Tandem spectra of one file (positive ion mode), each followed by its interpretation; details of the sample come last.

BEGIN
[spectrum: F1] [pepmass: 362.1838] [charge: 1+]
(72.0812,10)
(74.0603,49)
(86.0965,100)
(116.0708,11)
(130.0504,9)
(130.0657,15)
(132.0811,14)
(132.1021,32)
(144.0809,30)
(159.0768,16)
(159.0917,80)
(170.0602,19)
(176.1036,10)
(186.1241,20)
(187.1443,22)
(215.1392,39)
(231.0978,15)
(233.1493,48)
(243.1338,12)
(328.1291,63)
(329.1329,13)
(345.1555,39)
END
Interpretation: Small ions: 159.0917 C10H11N2+, 159.0768 C6H11N2O3+, 144.0809 C10H10N+, 132.1021 C6H14NO2+, 132.0811 C9H10N+, 130.0657 C9H8N+, 130.0504 C5H8NO3+, 116.0708 C5H10NO2+, 86.0965 C5H12N+, 74.0603 C3H8NO+, 72.0812 C4H10N+. Commonly read as 159.0917 (tryptophan immonium), 86.0965 (leucine or isoleucine immonium), though other structures fit. Eluted at 1.0 min.

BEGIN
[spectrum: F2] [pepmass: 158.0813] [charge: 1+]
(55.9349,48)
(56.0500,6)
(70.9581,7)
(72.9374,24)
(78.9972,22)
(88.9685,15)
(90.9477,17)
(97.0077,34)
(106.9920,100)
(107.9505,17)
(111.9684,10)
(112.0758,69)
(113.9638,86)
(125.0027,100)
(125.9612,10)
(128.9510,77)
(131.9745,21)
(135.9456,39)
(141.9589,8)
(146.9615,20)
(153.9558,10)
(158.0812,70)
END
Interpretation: Ion formula C7H12NO3+; adduct and structure open. May be an in-source fragment. Some main peaks are unassigned, so the spectrum may be mixed. Eluted at 2.1 min.

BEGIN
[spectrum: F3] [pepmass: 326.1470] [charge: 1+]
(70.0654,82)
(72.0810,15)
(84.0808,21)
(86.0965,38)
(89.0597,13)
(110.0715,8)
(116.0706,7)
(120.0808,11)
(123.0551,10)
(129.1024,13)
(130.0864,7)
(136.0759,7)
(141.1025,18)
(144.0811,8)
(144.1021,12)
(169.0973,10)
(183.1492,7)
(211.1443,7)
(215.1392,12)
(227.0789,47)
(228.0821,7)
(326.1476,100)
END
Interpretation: [M+Na]+ of C16H21N3O3; a weak lead is Val-trp, CC(C)C(N)C(=O)NC(Cc1c[nH]c2ccccc12)C(=O)O or something close to it. Class: Carboxylic acids and derivatives. This ion alone may not settle the call. Eluted at 2.4 min.
Assigned peaks: 326.1476 = precursor | 227.0789 = C11H12N2NaO2+ (C5H9NO lost) | 215.1392 = C10H19N2O3+ | 211.1443 = C11H19N2O2+ | 183.1492 = C10H19N2O+ | 169.0973 = C8H13N2O2+ | 144.1021 = C7H14NO2+ | 144.0811 = C10H10N+ | 141.1025 = C7H13N2O+ | 136.0759 = C8H10NO+ | 130.0864 = C6H12NO2+ | 129.1024 = C6H13N2O+ | 123.0551 = C6H7N2O+ | 120.0808 = C8H10N+ | 116.0706 = C5H10NO2+ | 110.0715 = C5H8N3+ | 86.0965 = C5H12N+ | 84.0808 = C5H10N+ | 72.0810 = C4H10N+ | 70.0654 = C4H8N+

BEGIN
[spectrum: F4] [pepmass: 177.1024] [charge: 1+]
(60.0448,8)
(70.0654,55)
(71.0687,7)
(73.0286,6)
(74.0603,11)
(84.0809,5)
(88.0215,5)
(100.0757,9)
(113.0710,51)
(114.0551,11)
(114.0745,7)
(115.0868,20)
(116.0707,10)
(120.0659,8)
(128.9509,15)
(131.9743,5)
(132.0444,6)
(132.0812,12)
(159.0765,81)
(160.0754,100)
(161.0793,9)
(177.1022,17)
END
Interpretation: Likely formula C10H12N2O ([M+H]+, ion C10H13N2O+). Eluted at 0.5 min.
Assigned peaks: 177.1022 = precursor | 160.0754 = C10H10NO+ (NH3 lost) | 132.0812 = C9H10N+ (CH3NO lost) | 132.0444 = C8H6NO+ (C2H7N lost) | 113.0710 = C5H9N2O+ (C5H4 lost) | 100.0757 = C5H10NO+ (C5H3N lost) | 84.0809 = C5H10N+ (C5H3NO lost) | 74.0603 = C3H8NO+ | 70.0654 = C4H8N+ | 60.0448 = C2H6NO+
Possible structures for C10H12N2O [M+H]+ (probability): 4-Hydroxytryptamine, NCCc1c[nH]c2cccc(O)c12: 0.10 | none of these: 0.90

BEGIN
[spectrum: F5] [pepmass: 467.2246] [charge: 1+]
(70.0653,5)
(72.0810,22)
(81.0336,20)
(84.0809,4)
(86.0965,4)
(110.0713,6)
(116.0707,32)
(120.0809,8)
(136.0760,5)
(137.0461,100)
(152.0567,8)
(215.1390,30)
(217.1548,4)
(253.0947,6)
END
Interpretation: Tentative composition C20H31N6O7+. This ion alone may not settle the call. Eluted at 0.4 min.
Assigned peaks: 217.1548 = C10H21N2O3+ | 215.1390 = C10H19N2O3+ | 152.0567 = C5H6N5O+ | 137.0461 = C5H5N4O+ | 136.0760 = C8H10NO+ | 120.0809 = C8H10N+ | 116.0707 = C5H10NO2+ | 110.0713 = C5H8N3+ | 86.0965 = C5H12N+ | 84.0809 = C5H10N+ | 81.0336 = C5H5O+ | 72.0810 = C4H10N+ | 70.0653 = C4H8N+

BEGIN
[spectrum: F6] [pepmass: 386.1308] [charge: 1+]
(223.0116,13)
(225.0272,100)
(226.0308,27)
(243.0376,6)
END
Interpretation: No confident match or formula. Eluted at 1.5 min.

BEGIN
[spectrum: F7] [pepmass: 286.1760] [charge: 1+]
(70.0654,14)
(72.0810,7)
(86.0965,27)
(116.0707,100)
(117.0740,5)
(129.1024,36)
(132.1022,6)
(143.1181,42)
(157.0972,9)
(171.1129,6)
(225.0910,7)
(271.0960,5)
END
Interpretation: [M+H]+ of C13H23N3O4; a weak lead is Gly-Ile-Pro, CCC(C)C(NC(=O)CN)C(=O)N1CCCC1C(=O)O or something close to it. Class: Carboxylic acids and derivatives. Eluted at 2.0 min.
Assigned peaks: 171.1129 = C8H15N2O2+ | 157.0972 = C7H13N2O2+ | 143.1181 = C7H15N2O+ | 132.1022 = C6H14NO2+ | 129.1024 = C6H13N2O+ | 116.0707 = C5H10NO2+ | 86.0965 = C5H12N+ | 72.0810 = C4H10N+ | 70.0654 = C4H8N+
Possible structures for C13H23N3O4 [M+H]+ (probability): Gly-Ile-Pro, CCC(C)C(NC(=O)CN)C(=O)N1CCCC1C(=O)O: 0.51 | Gly-Leu-Pro, CC(C)CC(NC(=O)CN)C(=O)N1CCCC1C(=O)O: 0.07 | none of these: 0.42

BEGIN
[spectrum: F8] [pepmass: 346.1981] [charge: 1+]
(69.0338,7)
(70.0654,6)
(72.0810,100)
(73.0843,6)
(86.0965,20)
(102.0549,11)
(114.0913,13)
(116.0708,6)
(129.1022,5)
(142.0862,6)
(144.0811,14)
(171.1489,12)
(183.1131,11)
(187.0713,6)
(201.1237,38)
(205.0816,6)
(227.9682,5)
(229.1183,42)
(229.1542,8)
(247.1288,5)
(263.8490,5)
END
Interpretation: Likely formula C15H27N3O6 ([M+H]+, ion C15H28N3O6+). Eluted at 1.4 min.
Assigned peaks: 247.1288 = C10H19N2O5+ (C5H9NO lost) | 229.1542 = C11H21N2O3+ | 229.1183 = C10H17N2O4+ | 205.0816 = C7H13N2O5+ | 201.1237 = C9H17N2O3+ | 187.0713 = C7H11N2O4+ | 183.1131 = C9H15N2O2+ | 171.1489 = C9H19N2O+ | 144.0811 = C10H10N+ | 142.0862 = C7H12NO2+ | 129.1022 = C6H13N2O+ | 116.0708 = C5H10NO2+ | 114.0913 = C6H12NO+ | 102.0549 = C4H8NO2+ | 86.0965 = C5H12N+ | 72.0810 = C4H10N+ | 70.0654 = C4H8N+ | 69.0338 = C4H5O+
Possible structures for C15H27N3O6 [M+H]+ (probability): Val-Glu-Val, CC(C)C(N)C(=O)NC(CCC(=O)O)C(=O)NC(C(=O)O)C(C)C: 0.28 | Glu-Val-Val, CC(C)C(NC(=O)C(NC(=O)C(N)CCC(=O)O)C(C)C)C(=O)O: 0.10 | none of these: 0.62

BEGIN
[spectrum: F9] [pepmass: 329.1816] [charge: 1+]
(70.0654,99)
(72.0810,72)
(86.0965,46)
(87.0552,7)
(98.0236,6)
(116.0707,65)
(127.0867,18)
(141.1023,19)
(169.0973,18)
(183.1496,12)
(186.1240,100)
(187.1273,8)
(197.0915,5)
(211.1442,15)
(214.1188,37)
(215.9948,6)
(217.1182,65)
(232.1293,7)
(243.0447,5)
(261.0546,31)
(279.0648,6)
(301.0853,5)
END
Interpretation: [M+H]+ of C14H24N4O5; a weak lead is Asn-Val-Pro, CC(C)C(NC(=O)C(N)CC(N)=O)C(=O)N1CCCC1C(=O)O or something close to it. Class: Carboxylic acids and derivatives. Eluted at 1.0 min.
Assigned peaks: 232.1293 = C9H18N3O4+ (C5H7NO lost) | 217.1182 = C9H17N2O4+ | 214.1188 = C9H16N3O3+ | 211.1442 = C11H19N2O2+ | 197.0915 = C9H13N2O3+ | 186.1240 = C8H16N3O2+ | 183.1496 = C10H19N2O+ | 169.0973 = C8H13N2O2+ | 141.1023 = C7H13N2O+ | 127.0867 = C6H11N2O+ | 116.0707 = C5H10NO2+ | 98.0236 = C4H4NO2+ | 87.0552 = C3H7N2O+ | 86.0965 = C5H12N+ | 72.0810 = C4H10N+ | 70.0654 = C4H8N+
Possible structures for C14H24N4O5 [M+H]+ (probability): Asn-Val-Pro, CC(C)C(NC(=O)C(N)CC(N)=O)C(=O)N1CCCC1C(=O)O: 0.66 | none of these: 0.34

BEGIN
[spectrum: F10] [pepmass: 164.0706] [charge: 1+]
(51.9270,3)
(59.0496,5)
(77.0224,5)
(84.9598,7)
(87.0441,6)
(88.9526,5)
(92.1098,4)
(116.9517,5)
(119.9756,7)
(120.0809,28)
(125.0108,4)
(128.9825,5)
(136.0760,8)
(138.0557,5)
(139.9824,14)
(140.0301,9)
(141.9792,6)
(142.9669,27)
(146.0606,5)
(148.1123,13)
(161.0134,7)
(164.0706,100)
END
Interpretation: Likely formula C9H9NO2 ([M+H]+, ion C9H10NO2+). Eluted at 1.6 min.

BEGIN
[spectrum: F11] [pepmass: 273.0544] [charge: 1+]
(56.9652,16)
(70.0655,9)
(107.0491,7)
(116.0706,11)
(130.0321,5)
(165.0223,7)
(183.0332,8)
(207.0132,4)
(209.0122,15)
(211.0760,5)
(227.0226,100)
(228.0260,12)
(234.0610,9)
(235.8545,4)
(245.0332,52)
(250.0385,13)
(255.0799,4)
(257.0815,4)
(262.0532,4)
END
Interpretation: Small ions: 116.0706 C5H10NO2+, 107.0491 C7H7O+, 70.0655 C4H8N+. Eluted at 1.9 min.

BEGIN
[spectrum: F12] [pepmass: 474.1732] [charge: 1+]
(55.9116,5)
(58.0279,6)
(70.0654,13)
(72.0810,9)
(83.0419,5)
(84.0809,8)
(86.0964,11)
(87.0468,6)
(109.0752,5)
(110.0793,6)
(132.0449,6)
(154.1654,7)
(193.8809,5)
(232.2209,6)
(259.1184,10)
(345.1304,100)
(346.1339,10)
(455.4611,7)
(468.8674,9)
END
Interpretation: [M+H]+ of C20H23N7O7; best candidate, uncertain: Folinic acid, Nc1nc(=O)c2c([nH]1)NCC(CNc1ccc(C(=O)NC(CCC(=O)O)C(=O)O)cc1)N2C=O. Eluted at 1.3 min.
Assigned peaks: 345.1304 = C15H17N6O4+ | 132.0449 = C8H6NO+ | 109.0752 = C6H9N2+ | 86.0964 = C5H12N+ | 84.0809 = C5H10N+ | 72.0810 = C4H10N+ | 70.0654 = C4H8N+ | 58.0279 = C2H4NO+
Possible structures for C20H23N7O7 [M+H]+ (probability): Folinic acid, Nc1nc(=O)c2c([nH]1)NCC(CNc1ccc(C(=O)NC(CCC(=O)O)C(=O)O)cc1)N2C=O: 0.56 | CN1C(=O)c2nc(N)nc(=O)n2CC1CNc1ccc(C(=O)NC(CCC(=O)O)C(=O)O)cc1: 0.09 | Nc1nc(O)c2c(n1)NC(CNc1ccc(C(=O)NC(CCC(=O)O)C(=O)O)cc1)CN2C=O: 0.08 | 10-Formyltetrahydrofolate, Nc1nc2c(c(=O)[nH]1)NC(CN(C=O)c1ccc(C(=O)NC(CCC(=O)O)C(=O)O)cc1)CN2: 0.07 | none of these: 0.20

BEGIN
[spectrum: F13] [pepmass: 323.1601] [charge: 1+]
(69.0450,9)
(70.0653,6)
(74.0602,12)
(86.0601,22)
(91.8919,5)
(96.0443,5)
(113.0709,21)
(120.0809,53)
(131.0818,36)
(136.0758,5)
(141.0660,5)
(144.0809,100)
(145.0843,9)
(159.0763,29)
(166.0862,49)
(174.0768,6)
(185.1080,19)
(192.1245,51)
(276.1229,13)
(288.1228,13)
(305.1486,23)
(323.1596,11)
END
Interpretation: Likely formula C16H22N2O5 ([M+H]+, ion C16H23N2O5+). Eluted at 1.3 min.
Assigned peaks: 323.1596 = precursor | 288.1228 = C16H18NO4+ (H2O + NH3 lost) | 276.1229 = C15H18NO4+ (CH5NO lost) | 185.1080 = C12H13N2+ | 174.0768 = C7H12NO4+ | 166.0862 = C9H12NO2+ | 159.0763 = C6H11N2O3+ | 144.0809 = C10H10N+ | 141.0660 = C6H9N2O2+ | 136.0758 = C8H10NO+ | 131.0818 = C5H11N2O2+ | 120.0809 = C8H10N+ | 113.0709 = C5H9N2O+ | 96.0443 = C5H6NO+ | 86.0601 = C4H8NO+ | 74.0602 = C3H8NO+ | 70.0653 = C4H8N+ | 69.0450 = C3H5N2+
Possible structures for C16H22N2O5 [M+H]+ (probability): O=CC(NCCc1c[nH]c2ccccc12)C(O)C(O)C(O)CO (in silico): 0.06 | OCC1OC(NCCc2c[nH]c3ccccc23)C(O)C(O)C1O (in silico): 0.04 | none of these: 0.90

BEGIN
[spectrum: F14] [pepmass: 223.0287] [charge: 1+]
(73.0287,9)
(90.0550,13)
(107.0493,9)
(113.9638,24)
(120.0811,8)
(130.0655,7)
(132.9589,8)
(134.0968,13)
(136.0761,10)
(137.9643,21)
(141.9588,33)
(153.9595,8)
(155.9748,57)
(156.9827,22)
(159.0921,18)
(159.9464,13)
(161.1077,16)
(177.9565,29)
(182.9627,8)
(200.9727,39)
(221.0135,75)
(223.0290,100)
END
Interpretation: Likely inorganic or metal-containing ion. Eluted at 1.5 min.

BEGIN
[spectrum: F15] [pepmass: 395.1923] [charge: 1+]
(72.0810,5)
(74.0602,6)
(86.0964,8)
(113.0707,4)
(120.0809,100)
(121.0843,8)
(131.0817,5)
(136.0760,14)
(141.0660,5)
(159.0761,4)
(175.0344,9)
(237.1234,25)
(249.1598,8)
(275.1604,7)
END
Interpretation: Likely formula C18H26N4O6 ([M+H]+, ion C18H27N4O6+). Class: Polypeptides. This scan alone may not settle the call. Eluted at 1.4 min.
Assigned peaks: 275.1604 = C12H23N2O5+ | 249.1598 = C14H21N2O2+ | 237.1234 = C12H17N2O3+ | 175.0344 = C5H7N2O5+ | 159.0761 = C6H11N2O3+ | 141.0660 = C6H9N2O2+ | 136.0760 = C8H10NO+ | 131.0817 = C5H11N2O2+ | 120.0809 = C8H10N+ | 113.0707 = C5H9N2O+ | 86.0964 = C5H12N+ | 74.0602 = C3H8NO+ | 72.0810 = C4H10N+
Possible structures for C18H26N4O6 [M+H]+ (probability): CC(NC(=O)C(Cc1ccccc1)NC(=O)C(NC(=O)CN)C(C)O)C(=O)O (in silico): 0.18 | none of these: 0.82

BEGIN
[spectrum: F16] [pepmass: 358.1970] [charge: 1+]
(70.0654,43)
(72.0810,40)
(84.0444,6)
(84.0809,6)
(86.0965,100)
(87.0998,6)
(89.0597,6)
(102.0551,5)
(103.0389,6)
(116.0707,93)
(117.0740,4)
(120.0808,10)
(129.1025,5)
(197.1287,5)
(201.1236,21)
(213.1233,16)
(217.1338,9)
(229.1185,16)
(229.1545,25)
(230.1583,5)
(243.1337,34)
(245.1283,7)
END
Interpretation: [M+H]+ of C16H27N3O6; a weak lead is Ile-Glu-Pro, CCC(C)C(N)C(=O)NC(CCC(=O)O)C(=O)N1CCCC1C(=O)O or something close to it. Class: Carboxylic acids and derivatives. Eluted at 2.4 min.
Assigned peaks: 245.1283 = C14H17N2O2+ | 243.1337 = C11H19N2O4+ | 229.1545 = C11H21N2O3+ | 229.1185 = C10H17N2O4+ | 217.1338 = C13H17N2O+ | 213.1233 = C10H17N2O3+ | 201.1236 = C9H17N2O3+ | 197.1287 = C10H17N2O2+ | 129.1025 = C6H13N2O+ | 120.0808 = C8H10N+ | 116.0707 = C5H10NO2+ | 103.0389 = C4H7O3+ | 102.0551 = C4H8NO2+ | 89.0597 = C4H9O2+ | 86.0965 = C5H12N+ | 84.0809 = C5H10N+ | 84.0444 = C4H6NO+ | 72.0810 = C4H10N+ | 70.0654 = C4H8N+

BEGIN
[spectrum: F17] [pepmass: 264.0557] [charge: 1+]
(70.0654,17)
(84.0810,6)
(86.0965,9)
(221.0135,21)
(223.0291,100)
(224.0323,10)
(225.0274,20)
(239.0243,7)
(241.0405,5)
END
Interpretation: Small ions: 84.0810 C5H10N+, 70.0654 C4H8N+. Commonly read as 70.0654 (proline immonium), though other structures fit. Eluted at 1.5 min.

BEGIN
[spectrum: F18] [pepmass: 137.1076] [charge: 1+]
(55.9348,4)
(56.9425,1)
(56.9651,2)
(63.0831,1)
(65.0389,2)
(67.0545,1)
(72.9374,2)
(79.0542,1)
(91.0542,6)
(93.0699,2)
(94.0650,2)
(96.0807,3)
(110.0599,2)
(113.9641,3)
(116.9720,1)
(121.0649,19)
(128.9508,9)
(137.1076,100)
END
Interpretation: Tentative composition C8H13N2+. The call may need more than this one scan. Eluted at 1.3 min.

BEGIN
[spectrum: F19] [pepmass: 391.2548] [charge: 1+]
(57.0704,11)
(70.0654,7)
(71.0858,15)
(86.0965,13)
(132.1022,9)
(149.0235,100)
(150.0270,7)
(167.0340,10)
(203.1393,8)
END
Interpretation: Small ions: 132.1022 C6H14NO2+, 86.0965 C5H12N+, 71.0858 C5H11+, 70.0654 C4H8N+, 57.0704 C4H9+. Eluted at 0.7 min.

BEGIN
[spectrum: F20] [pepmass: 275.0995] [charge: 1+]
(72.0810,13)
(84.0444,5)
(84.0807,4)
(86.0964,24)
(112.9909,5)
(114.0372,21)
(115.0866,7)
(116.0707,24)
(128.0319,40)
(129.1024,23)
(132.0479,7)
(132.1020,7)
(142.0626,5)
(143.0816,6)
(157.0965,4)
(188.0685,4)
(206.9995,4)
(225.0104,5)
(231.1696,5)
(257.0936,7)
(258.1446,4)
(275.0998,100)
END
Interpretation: Likely formula C12H16N2O4 ([M+Na]+, ion C12H16N2NaO4+). Class: Carboxylic acids and derivatives. This scan alone may not settle the call. Eluted at 0.9 min.
Assigned peaks: 275.0998 = precursor | 188.0685 = C9H11NNaO2+ (C3H5NO2 lost) | 157.0965 = C7H13N2O2+ | 143.0816 = C6H11N2O2+ | 142.0626 = C8H9NNa+ | 132.1020 = C6H14NO2+ | 129.1024 = C6H13N2O+ | 128.0319 = C3H7NNaO3+ | 116.0707 = C5H10NO2+ | 115.0866 = C5H11N2O+ | 86.0964 = C5H12N+ | 84.0807 = C5H10N+ | 84.0444 = C4H6NO+ | 72.0810 = C4H10N+
Possible structures for C12H16N2O4 [M+Na]+ (probability): H-Phe-Ser-OH, NC(Cc1ccccc1)C(=O)NC(CO)C(=O)O: 0.14 | Ser-phe, NC(CO)C(=O)NC(Cc1ccccc1)C(=O)O: 0.04 | none of these: 0.82

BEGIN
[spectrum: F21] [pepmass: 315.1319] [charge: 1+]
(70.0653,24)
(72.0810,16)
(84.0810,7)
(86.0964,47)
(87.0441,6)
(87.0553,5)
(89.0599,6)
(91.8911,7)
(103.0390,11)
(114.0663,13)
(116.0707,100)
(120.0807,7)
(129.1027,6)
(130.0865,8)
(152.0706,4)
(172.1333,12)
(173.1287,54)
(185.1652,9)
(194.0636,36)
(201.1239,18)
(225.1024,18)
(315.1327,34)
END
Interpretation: Likely formula C15H20N2O4 ([M+Na]+, ion C15H20N2NaO4+). This ion alone may not settle the call. Eluted at 2.2 min.
Assigned peaks: 315.1327 = precursor | 225.1024 = C14H13N2O+ (CH7NaO3 lost) | 201.1239 = C9H17N2O3+ | 173.1287 = C8H17N2O2+ | 172.1333 = C9H18NO2+ | 152.0706 = C8H10NO2+ | 130.0865 = C6H12NO2+ | 129.1027 = C6H13N2O+ | 120.0807 = C8H10N+ | 116.0707 = C5H10NO2+ | 103.0390 = C4H7O3+ | 87.0553 = C3H7N2O+ | 87.0441 = C4H7O2+ | 86.0964 = C5H12N+ | 84.0810 = C5H10N+ | 72.0810 = C4H10N+ | 70.0653 = C4H8N+

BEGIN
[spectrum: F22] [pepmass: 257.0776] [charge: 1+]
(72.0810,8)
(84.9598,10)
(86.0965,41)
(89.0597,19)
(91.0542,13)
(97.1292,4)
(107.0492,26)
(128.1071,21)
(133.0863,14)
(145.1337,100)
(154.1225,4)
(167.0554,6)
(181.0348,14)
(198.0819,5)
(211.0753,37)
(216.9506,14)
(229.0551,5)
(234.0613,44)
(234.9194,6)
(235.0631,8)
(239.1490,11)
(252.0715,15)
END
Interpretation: Small ions: 133.0863 C6H13O3+, 107.0492 C7H7O+, 91.0542 C7H7+, 89.0597 C4H9O2+, 72.0810 C4H10N+. Commonly read as 89.0597 (polyethylene glycol unit), though other structures fit. Eluted at 1.9 min.

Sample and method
Species: Homo sapiens
Mass spectrometer: Q Exactive
Preparation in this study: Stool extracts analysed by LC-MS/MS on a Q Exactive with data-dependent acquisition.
Study design: The design supports comparisons over treatment time and between disease groups.
Material: feces
Time: week 2
Clinical group: ulcerative colitis
Dataset: Untargeted Metabolomics Samples UCSD
MassIVE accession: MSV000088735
